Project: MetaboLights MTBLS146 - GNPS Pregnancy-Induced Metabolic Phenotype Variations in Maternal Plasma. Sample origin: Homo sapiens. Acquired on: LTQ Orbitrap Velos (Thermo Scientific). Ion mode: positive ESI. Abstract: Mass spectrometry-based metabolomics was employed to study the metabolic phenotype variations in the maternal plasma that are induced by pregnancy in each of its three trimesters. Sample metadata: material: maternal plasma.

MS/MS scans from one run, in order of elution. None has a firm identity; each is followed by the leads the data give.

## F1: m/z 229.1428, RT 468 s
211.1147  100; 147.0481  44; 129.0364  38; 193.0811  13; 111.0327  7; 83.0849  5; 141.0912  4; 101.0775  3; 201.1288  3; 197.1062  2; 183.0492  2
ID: Best ion formula, uncertain: C12H21O4+. This scan alone may not settle the call. Much of the strong signal is not assigned to this ion.

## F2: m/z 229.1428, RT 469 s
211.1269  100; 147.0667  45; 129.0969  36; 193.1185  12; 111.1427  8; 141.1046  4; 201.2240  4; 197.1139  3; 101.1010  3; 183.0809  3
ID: Best ion formula, uncertain: C12H21O4+. This scan alone may not settle the call. Much of the strong signal is not assigned to this ion.

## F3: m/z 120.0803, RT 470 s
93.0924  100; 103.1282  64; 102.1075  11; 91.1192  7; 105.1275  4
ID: Best ion formula, uncertain: C8H10N+. This scan alone may not settle the call. Much of the strong signal is not assigned to this ion.

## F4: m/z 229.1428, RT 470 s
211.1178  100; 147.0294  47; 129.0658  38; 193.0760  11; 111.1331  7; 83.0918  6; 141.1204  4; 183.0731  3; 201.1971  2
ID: Best ion formula, uncertain: C12H21O4+. This scan alone may not settle the call. Much of the strong signal is not assigned to this ion.

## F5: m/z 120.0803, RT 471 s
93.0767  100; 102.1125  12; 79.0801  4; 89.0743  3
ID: Best ion formula, uncertain: C8H10N+. This scan alone may not settle the call. Much of the strong signal is not assigned to this ion.

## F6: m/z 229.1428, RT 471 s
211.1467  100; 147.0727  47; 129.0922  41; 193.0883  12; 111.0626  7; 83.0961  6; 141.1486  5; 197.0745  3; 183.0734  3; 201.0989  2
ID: Best ion formula, uncertain: C12H21O4+. This scan alone may not settle the call. Much of the strong signal is not assigned to this ion.

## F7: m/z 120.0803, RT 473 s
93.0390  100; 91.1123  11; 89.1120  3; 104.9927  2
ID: Best ion formula, uncertain: C8H10N+. This scan alone may not settle the call. Much of the strong signal is not assigned to this ion.

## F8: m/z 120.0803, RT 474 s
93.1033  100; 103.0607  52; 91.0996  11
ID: Best ion formula, uncertain: C8H10N+. This scan alone may not settle the call. Much of the strong signal is not assigned to this ion.

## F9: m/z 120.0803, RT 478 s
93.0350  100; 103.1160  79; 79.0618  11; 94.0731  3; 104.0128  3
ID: Best ion formula, uncertain: C8H10N+. This scan alone may not settle the call. Much of the strong signal is not assigned to this ion.

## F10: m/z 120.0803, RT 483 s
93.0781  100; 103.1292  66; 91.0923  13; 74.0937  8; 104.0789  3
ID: Composition C8H10N+; not identified further. This scan alone may not settle the call. Much of the strong signal is not assigned to this ion.

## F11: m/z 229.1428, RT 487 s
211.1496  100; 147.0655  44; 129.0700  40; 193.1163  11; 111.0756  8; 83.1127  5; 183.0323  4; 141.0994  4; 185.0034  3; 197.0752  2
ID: Best ion formula, uncertain: C12H21O4+. This scan alone may not settle the call. Much of the strong signal is not assigned to this ion.

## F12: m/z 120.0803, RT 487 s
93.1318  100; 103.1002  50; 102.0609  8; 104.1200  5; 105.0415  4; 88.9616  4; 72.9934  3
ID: Best ion formula, uncertain: C8H10N+. This scan alone may not settle the call. Much of the strong signal is not assigned to this ion.

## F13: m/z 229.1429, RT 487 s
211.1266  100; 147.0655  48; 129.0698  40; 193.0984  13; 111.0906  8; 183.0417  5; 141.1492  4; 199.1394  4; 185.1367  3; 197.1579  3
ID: Best ion formula, uncertain: C12H21O4+. This scan alone may not settle the call. Much of the strong signal is not assigned to this ion.

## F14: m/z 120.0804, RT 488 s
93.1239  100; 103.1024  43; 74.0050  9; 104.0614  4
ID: Best ion formula, uncertain: C8H10N+. This scan alone may not settle the call. Much of the strong signal is not assigned to this ion.

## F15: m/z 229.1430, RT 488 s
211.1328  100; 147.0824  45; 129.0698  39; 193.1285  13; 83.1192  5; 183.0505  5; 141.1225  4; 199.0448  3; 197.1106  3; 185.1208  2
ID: Best ion formula, uncertain: C12H21O4+. This scan alone may not settle the call. Confidence 0.68.
Annotated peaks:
- 129.0698: C10H9+ loss of C2H12O4
- 211.1328: C12H19O3+ loss of H2O

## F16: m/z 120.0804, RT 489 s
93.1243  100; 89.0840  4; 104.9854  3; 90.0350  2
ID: Best ion formula, uncertain: C8H10N+. This scan alone may not settle the call. Much of the strong signal is not assigned to this ion.

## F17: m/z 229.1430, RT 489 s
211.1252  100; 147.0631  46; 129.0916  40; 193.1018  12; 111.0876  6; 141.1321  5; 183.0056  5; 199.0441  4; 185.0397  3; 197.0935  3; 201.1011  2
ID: Best ion formula, uncertain: C12H21O4+. This scan alone may not settle the call. Much of the strong signal is not assigned to this ion.

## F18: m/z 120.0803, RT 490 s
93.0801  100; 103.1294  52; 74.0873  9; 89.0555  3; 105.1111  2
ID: Best ion formula, uncertain: C8H10N+. This scan alone may not settle the call. Much of the strong signal is not assigned to this ion.

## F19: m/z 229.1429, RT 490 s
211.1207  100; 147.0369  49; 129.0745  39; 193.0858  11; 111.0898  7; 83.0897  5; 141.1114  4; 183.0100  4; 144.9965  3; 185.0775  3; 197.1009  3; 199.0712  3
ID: Composition C12H21O4+; not identified further. This scan alone may not settle the call. Much of the strong signal is not assigned to this ion.

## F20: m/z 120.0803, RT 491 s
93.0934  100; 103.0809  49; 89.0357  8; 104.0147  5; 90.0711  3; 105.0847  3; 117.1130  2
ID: Best ion formula, uncertain: C8H10N+. This scan alone may not settle the call. Much of the strong signal is not assigned to this ion.

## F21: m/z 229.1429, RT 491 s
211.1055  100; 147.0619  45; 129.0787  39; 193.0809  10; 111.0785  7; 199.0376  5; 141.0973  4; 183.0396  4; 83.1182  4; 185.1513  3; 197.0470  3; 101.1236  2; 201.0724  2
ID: Composition C12H21O4+; not identified further. This scan alone may not settle the call. Much of the strong signal is not assigned to this ion.

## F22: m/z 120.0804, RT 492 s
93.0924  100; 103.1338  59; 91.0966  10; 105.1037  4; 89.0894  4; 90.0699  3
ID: Best ion formula, uncertain: C8H10N+. This scan alone may not settle the call. Much of the strong signal is not assigned to this ion.

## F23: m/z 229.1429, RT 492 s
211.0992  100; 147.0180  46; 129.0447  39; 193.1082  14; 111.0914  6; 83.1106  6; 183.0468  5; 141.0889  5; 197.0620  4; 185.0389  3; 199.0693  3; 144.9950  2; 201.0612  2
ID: Best ion formula, uncertain: C12H21O4+. This scan alone may not settle the call. Much of the strong signal is not assigned to this ion.

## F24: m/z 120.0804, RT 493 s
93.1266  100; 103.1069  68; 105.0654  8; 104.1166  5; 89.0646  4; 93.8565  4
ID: Best ion formula, uncertain: C8H10N+. This scan alone may not settle the call. Much of the strong signal is not assigned to this ion.

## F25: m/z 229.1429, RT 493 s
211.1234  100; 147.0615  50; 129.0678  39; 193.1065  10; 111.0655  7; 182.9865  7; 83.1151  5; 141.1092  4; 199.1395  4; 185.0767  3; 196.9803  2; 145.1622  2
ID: Composition C12H21O4+; not identified further. This scan alone may not settle the call. Much of the strong signal is not assigned to this ion.

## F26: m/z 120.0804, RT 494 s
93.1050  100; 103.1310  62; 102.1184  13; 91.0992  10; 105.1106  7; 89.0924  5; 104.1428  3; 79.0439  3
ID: Best ion formula, uncertain: C8H10N+. This scan alone may not settle the call. Much of the strong signal is not assigned to this ion.

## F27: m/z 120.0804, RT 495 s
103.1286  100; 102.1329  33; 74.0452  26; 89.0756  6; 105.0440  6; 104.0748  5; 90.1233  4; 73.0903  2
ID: Best ion formula, uncertain: C8H10N+. This scan alone may not settle the call. Much of the strong signal is not assigned to this ion.

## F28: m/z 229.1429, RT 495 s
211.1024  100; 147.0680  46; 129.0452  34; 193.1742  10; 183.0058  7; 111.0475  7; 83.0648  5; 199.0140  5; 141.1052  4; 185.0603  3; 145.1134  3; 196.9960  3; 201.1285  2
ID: Composition C12H21O4+; not identified further. This scan alone may not settle the call. Much of the strong signal is not assigned to this ion.

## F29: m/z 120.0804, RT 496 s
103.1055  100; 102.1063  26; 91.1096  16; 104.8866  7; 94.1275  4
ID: Best ion formula, uncertain: C8H10N+. This scan alone may not settle the call. Much of the strong signal is not assigned to this ion.
